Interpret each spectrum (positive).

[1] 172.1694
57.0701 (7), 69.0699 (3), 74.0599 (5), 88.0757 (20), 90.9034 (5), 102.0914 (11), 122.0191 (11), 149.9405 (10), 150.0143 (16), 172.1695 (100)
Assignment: Fragments with one fitting formula: 88.0757 C4H10NO+, 74.0599 C3H8NO+, 69.0699 C5H9+, 57.0701 C4H9+. Eluted at 220 s.

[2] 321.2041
55.0545 (2, C4H7+), 58.0654 (12), 67.0543 (2, C5H7+), 69.0699 (2, C5H9+), 81.0698 (3, C6H9+), 95.0854 (3, C7H11+), 107.0855 (2, C8H11+), 121.1012 (2), 249.1827 (2, C14H26NaO2+ (loss of C3H4O2)), 321.2045 (100, precursor)
Assignment: Best ion formula, uncertain: C17H30NaO4+. Another ion of the same compound would help confirm this. Estimated probability 0.83. Eluted at 284 s.

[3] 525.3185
55.0546 (11, C4H7+), 57.0702 (8, C4H9+), 69.0700 (27, C5H9+), 81.0699 (12, C6H9+), 83.0855 (17, C6H11+), 95.0857 (14, C7H11+), 97.1013 (12, C7H13+), 109.1014 (9, C8H13+), 184.0735 (12, C9H12O4+•), 353.3055 (100, C22H41O3+)
Assignment: Tentatively the lipid LPG 19:1 (C25H49O9P, [M+H]+). Estimated probability 0.58. Eluted at 401 s.

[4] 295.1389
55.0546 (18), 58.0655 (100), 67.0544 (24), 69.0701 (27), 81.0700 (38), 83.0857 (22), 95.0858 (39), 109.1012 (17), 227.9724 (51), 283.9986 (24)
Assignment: Fragments with one fitting formula: 95.0858 C7H11+, 83.0857 C6H11+, 81.0700 C6H9+, 69.0701 C5H9+, 67.0544 C5H7+, 58.0655 C3H8N+, 55.0546 C4H7+. Eluted at 391 s.

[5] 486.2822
59.0494 (3, C3H7O+), 87.0441 (26, C4H7O2+), 89.0598 (4), 101.0599 (10, C5H9O2+), 103.0755 (2, C5H11O2+), 133.0858 (2), 255.0738 (2), 411.2507 (5, C24H36NaO4+ (loss of C2H5NO2)), 468.2719 (4, C26H39NNaO5+ (loss of H2O)), 486.2824 (100, precursor)
Assignment: Best ion formula, uncertain: C26H41NNaO6+. Another ion of the same compound would help confirm this. Estimated probability 0.61. Eluted at 181 s.

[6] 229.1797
58.0653 (57), 67.0543 (28, C5H7+), 69.0699 (35, C5H9+), 81.0698 (59, C6H9+), 83.0855 (63, C6H11+), 95.0855 (100, C7H11+), 109.1010 (85, C8H13+), 165.1637 (34, C12H21+ (loss of CH2O2 + H2O)), 175.1479 (30, C13H19+ (loss of 3 H2O)), 229.1791 (69, precursor)
Assignment: Ion C13H25O3+, likely [M+H]+ of C13H24O3; structure open. Estimated probability 0.87. Eluted at 214 s.

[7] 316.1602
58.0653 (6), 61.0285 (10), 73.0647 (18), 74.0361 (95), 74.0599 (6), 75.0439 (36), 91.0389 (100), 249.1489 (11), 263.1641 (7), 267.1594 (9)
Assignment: Candidate ion formulas, none certain: C11H26NO9+, score 0.45. Fragments with one fitting formula: 91.0389 C3H7O3+, 75.0439 C3H7O2+, 74.0599 C3H8NO+, 61.0285 C2H5O2+, 58.0653 C3H8N+. Eluted at 193 s.

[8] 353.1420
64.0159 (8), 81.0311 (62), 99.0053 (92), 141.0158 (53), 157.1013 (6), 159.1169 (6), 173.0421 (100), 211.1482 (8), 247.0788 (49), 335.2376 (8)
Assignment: Candidate ion formulas, none certain: C12H26NaO10+, score 0.13. Fragments with one fitting formula: 159.1169 C12H15+, 157.1013 C12H13+. Eluted at 206 s.

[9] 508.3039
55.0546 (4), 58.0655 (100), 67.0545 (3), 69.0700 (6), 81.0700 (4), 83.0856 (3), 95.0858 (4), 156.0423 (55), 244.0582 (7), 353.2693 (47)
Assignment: Candidate ion formulas, none certain: C24H47NO8P+, score 0.31. Fragments with one fitting formula: 69.0700 C5H9+, 58.0655 C3H8N+. Eluted at 375 s.

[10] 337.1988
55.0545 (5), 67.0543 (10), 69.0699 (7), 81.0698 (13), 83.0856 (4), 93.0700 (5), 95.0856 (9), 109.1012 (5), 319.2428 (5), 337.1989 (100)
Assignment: Fragments with one fitting formula: 109.1012 C8H13+, 95.0856 C7H11+, 93.0700 C7H9+, 83.0856 C6H11+, 81.0698 C6H9+, 69.0699 C5H9+, 67.0543 C5H7+, 55.0545 C4H7+. Eluted at 220 s.

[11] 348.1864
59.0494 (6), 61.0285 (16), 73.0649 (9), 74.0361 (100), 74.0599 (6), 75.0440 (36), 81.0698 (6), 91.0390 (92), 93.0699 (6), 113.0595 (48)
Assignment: Fragments with one fitting formula: 93.0699 C7H9+, 91.0390 C3H7O3+, 81.0698 C6H9+, 75.0440 C3H7O2+, 74.0599 C3H8NO+, 61.0285 C2H5O2+, 59.0494 C3H7O+. Eluted at 199 s.

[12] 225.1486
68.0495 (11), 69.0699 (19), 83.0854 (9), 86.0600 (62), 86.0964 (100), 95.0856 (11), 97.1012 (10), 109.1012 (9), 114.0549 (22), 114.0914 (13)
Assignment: Fragments with one fitting formula: 109.1012 C8H13+, 97.1012 C7H13+, 95.0856 C7H11+, 86.0964 C5H12N+, 83.0854 C6H11+, 69.0699 C5H9+. Possible markers: 86.0964 (leucine or isoleucine immonium). Eluted at 291 s.

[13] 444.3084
55.0546 (25, C4H7+), 57.0702 (63, C4H9+), 83.0856 (28, C6H11+), 89.0597 (8, C4H9O2+), 98.9843 (13, H4O4P+), 101.0962 (35, C6H13O+), 143.0104 (13, C2H8O5P+), 199.0729 (100, C6H16O5P+), 299.1621 (56, C12H28O6P+), 399.2494 (16, C18H40O7P+ (loss of C2H7N))
Assignment: Ion C20H47NO7P+, likely [M+NH4]+ of C20H43O7P; structure open. Estimated probability 0.87. Eluted at 344 s.

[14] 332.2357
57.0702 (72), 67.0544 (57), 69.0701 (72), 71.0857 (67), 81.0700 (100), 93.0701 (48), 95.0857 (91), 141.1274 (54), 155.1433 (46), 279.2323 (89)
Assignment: Fragments with one fitting formula: 155.1433 C10H19O+, 95.0857 C7H11+, 93.0701 C7H9+, 81.0700 C6H9+, 71.0857 C5H11+, 69.0701 C5H9+, 67.0544 C5H7+, 57.0702 C4H9+. Eluted at 394 s.

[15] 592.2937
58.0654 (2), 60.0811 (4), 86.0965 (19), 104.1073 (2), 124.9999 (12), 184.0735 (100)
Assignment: Candidate ion formulas, none certain: C25H47NNaO13+, score 0.09. Fragments with one fitting formula: 86.0965 C5H12N+. Eluted at 400 s.

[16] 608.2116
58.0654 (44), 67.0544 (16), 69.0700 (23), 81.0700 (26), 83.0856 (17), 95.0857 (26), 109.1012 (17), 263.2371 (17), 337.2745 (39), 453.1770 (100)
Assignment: Fragments with one fitting formula: 109.1012 C8H13+, 95.0857 C7H11+, 83.0856 C6H11+, 81.0700 C6H9+, 69.0700 C5H9+, 67.0544 C5H7+, 58.0654 C3H8N+. Eluted at 389 s.

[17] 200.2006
55.9347 (3), 57.0701 (11, C4H9+), 71.0855 (4, C5H11+), 74.0600 (5, C3H8NO+), 88.0757 (14, C4H10NO+), 102.0914 (9, C5H12NO+ (loss of C7H14)), 128.9505 (6), 146.9614 (5), 158.9612 (3), 200.2008 (100, precursor)
Assignment: [M+H]+ of C12H25NO; a weak lead is Dodecanamide, CCCCCCCCCCCC(N)=O or something close to it. Estimated probability 0.62. Eluted at 290 s.
Structure candidates for C12H25NO [M+H]+, most likely first: Dodecanamide, CCCCCCCCCCCC(N)=O (0.62) | something else (0.38)

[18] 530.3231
55.0547 (11, C4H7+), 69.0702 (16, C5H9+), 81.0702 (10, C6H9+), 83.0858 (13, C6H11+), 95.0859 (11, C7H11+), 97.1016 (8, C7H13+), 120.9665 (67), 353.3064 (100, C22H41O3+), 375.2899 (8, C24H39O3+), 473.2653 (65, C22H43NaO7P+ (loss of C3H7N))
Assignment: Ion C25H50NNaO7P+, likely [M+Na]+ of C25H50NO7P; structure open. Estimated probability 0.79. Eluted at 418 s.
Structure candidates for C25H50NO7P [M+Na]+, most likely first: CCCCCCCCCC=CCCCCCCCC(=O)OCC(O)COP(=O)(O)OCCNC (in silico) (0.15) | CCCCCCC1CC1CCCCCCCCCC(=O)OCC(O)COP(=O)(O)OCCNC (in silico) (0.04) | something else (0.81)

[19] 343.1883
55.0545 (49, C4H7+), 57.0701 (100, C4H9+), 81.0699 (19, C6H9+), 83.0855 (37, C6H11+), 95.0856 (17, C7H11+), 98.9842 (51, H4O4P+), 101.0961 (32, C6H13O+), 143.0105 (46, C2H8O5P+), 243.0990 (30, C8H20O6P+), 302.0786 (73)
Assignment: [M+H]+ of C14H31O7P; a weak lead is bis(2-butoxyethyl) 2-hydroxyethyl phosphate, CCCCOCCOP(=O)(OCCO)OCCOCCCC or something close to it. Estimated probability 0.52. Eluted at 201 s.
Structure candidates for C14H31O7P [M+H]+, most likely first: bis(2-butoxyethyl) 2-hydroxyethyl phosphate, CCCCOCCOP(=O)(OCCO)OCCOCCCC (0.41) | CCCCOCCOCCOP(=O)(O)OCCOCCCC (in silico) (0.06) | something else (0.53)

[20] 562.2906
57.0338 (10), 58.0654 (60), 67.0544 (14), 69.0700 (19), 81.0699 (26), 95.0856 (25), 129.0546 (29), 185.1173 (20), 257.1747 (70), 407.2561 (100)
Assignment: Candidate ion formulas, none certain: C30H45NO7P+, score 0.08. Fragments with one fitting formula: 95.0856 C7H11+, 81.0699 C6H9+, 69.0700 C5H9+, 67.0544 C5H7+, 58.0654 C3H8N+, 57.0338 C3H5O+. Eluted at 280 s.

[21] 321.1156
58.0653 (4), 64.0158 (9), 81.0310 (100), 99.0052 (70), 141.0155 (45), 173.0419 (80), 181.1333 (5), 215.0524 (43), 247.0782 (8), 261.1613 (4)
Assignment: Candidate ion formulas, none certain: C11H22NaO9+, score 0.16. Eluted at 193 s.

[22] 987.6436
69.0701 (5, C5H9+), 76.0758 (15, C3H10NO+), 81.0700 (4, C6H9+), 83.0856 (4), 95.0857 (5, C7H11+), 156.0425 (3), 230.0794 (3), 339.2903 (100, C21H39O3+), 476.3145 (13), 494.3247 (29)
Assignment: Tentatively the lipid LPE 19:1 (C24H48NO7P, [2M+H]+). Another ion of the same compound would help confirm this. Estimated probability 0.57. Eluted at 391 s.

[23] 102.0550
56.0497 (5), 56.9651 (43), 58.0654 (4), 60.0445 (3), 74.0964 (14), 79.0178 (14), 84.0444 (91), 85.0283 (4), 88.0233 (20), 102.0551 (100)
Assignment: Ion C4H8NO2+, likely [M+H]+ of C4H7NO2; structure open. Eluted at 318 s.

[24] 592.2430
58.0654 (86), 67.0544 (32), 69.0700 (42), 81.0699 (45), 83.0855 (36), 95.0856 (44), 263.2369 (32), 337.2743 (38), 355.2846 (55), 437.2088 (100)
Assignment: Candidate ion formulas, none certain: C26H44NO10P2+, score 0.26. Fragments with one fitting formula: 95.0856 C7H11+, 83.0855 C6H11+, 81.0699 C6H9+, 69.0700 C5H9+, 67.0544 C5H7+, 58.0654 C3H8N+. Eluted at 254 s.

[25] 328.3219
57.0703 (9, C4H9+), 58.0655 (27, C3H8N+), 69.0701 (1), 71.0857 (5, C5H11+), 85.1014 (3, C6H13+), 98.9846 (1), 104.0709 (23, C4H10NO2+), 129.0183 (2), 293.2481 (1), 328.3221 (100, precursor)
Assignment: Likely carboxymethyl-hexadecyl-dimethylazanium, CCCCCCCCCCCCCCCC[N+](C)(C)CC(=O)[O-] or a close isomer (C20H41NO2, [M+H]+). Estimated probability 0.81. Eluted at 412 s.
Structure candidates for C20H41NO2 [M+H]+, most likely first: carboxymethyl-hexadecyl-dimethylazanium, CCCCCCCCCCCCCCCC[N+](C)(C)CC(=O)[O-] (0.81) | something else (0.19)

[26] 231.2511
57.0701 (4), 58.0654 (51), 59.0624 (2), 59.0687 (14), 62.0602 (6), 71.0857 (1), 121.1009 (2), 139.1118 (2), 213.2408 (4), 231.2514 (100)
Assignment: No confident match or formula. Eluted at 242 s.

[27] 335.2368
95.0855 (11, C7H11+), 181.1334 (34), 183.1166 (10, C14H15+), 199.1474 (8, C15H19+), 209.1323 (52, C16H17+), 227.1429 (34, C16H19O+), 235.1480 (10, C18H19+), 253.1583 (10, C18H21O+ (loss of C6H10)), 317.2267 (40, C24H29+ (loss of H2O)), 335.2360 (100, precursor)
Assignment: Best ion formula, uncertain: C24H31O+. Estimated probability 0.85. Eluted at 193 s.

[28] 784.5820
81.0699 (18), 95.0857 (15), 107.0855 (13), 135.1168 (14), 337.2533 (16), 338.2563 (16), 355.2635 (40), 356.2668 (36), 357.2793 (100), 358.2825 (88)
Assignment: Fragments with one fitting formula: 135.1168 C10H15+, 107.0855 C8H11+, 95.0857 C7H11+, 81.0699 C6H9+. Eluted at 260 s.

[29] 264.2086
55.0539 (4), 58.0647 (29, C3H8N+), 62.0595 (4), 69.0699 (5, C5H9+), 83.0855 (3), 84.0807 (3), 97.1013 (2), 210.2216 (4), 228.2324 (100, C14H30NO+ (loss of HCl)), 264.2090 (17, precursor)
Assignment: Best ion formula, uncertain: C14H31ClNO+. Estimated probability 0.57. Eluted at 224 s.

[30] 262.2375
58.0654 (100, C3H8N+), 61.0525 (65), 153.0912 (63), 181.0859 (67), 188.1645 (32, C10H22NO2+ (loss of C4H10O)), 199.0964 (34), 202.1801 (86, C11H24NO2+ (loss of C3H8O)), 213.1123 (36), 234.0956 (35), 262.2381 (99, precursor)
Assignment: Best ion formula, uncertain: C14H32NO3+. Estimated probability 0.66. Eluted at 182 s.
Structure candidates for C14H28O3 [M+NH4]+, most likely first: 2-hydroxymyristate, CCCCCCCCCCCCC(O)C(=O)O (0.10) | methyl 13-hydroxytridecanoate, COC(=O)CCCCCCCCCCCCO (0.03) | something else (0.87)

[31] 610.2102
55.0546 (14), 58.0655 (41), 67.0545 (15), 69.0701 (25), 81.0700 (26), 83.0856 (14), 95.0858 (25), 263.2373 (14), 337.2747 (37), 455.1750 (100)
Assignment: Candidate ion formulas, none certain: C28H36NO14+, score 0.17. Fragments with one fitting formula: 95.0858 C7H11+, 83.0856 C6H11+, 81.0700 C6H9+, 69.0701 C5H9+, 67.0545 C5H7+, 58.0655 C3H8N+, 55.0546 C4H7+. Eluted at 391 s.

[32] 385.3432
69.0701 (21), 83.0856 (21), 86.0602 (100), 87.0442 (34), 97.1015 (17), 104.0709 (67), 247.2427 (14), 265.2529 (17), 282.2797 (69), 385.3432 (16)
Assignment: Candidate ion formulas, none certain: C22H45N2O3+, score 0.53. The first would be C22H44N2O3 as [M+H]+. Assuming C22H45N2O3+: fragments: 282.2797 C18H36NO+, 265.2529 C18H33O+, 104.0709 C4H10NO2+, 97.1015 C7H13+, 87.0442 C4H7O2+, 86.0602 C4H8NO+, 83.0856 C6H11+, 69.0701 C5H9+. Eluted at 373 s.

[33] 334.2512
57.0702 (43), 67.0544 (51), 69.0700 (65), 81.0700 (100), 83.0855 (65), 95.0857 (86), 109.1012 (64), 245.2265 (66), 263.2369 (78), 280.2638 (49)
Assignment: Fragments with one fitting formula: 109.1012 C8H13+, 95.0857 C7H11+, 83.0855 C6H11+, 81.0700 C6H9+, 69.0700 C5H9+, 67.0544 C5H7+, 57.0702 C4H9+. Eluted at 354 s.

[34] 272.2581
57.0702 (10, C4H9+), 58.0654 (25, C3H8N+), 71.0856 (5, C5H11+), 95.0856 (2, C7H11+), 104.0707 (22, C4H10NO2+), 176.1515 (2), 222.1572 (5), 231.2514 (4), 237.1852 (4), 272.2583 (100, precursor)
Assignment: Likely 2-(Dodecyldimethylammonio)acetate, CCCCCCCCCCCC[N+](C)(C)CC(=O)[O-] or a close isomer (C16H33NO2, [M+H]+). Estimated probability 0.79. Eluted at 238 s.
Structure candidates for C16H33NO2 [M+H]+, most likely first: 2-(Dodecyldimethylammonio)acetate, CCCCCCCCCCCC[N+](C)(C)CC(=O)[O-] (0.79) | something else (0.21)

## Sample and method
Source given for the study: community of organisms
Mass spectrometer: Q Exactive Plus
Preparation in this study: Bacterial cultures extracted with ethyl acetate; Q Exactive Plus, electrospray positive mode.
Method: Q Exactive Plus, positive ESI
Material: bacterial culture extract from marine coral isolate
Extract: ethyl acetate
Dataset: 18 Bacterial Strains 03092020
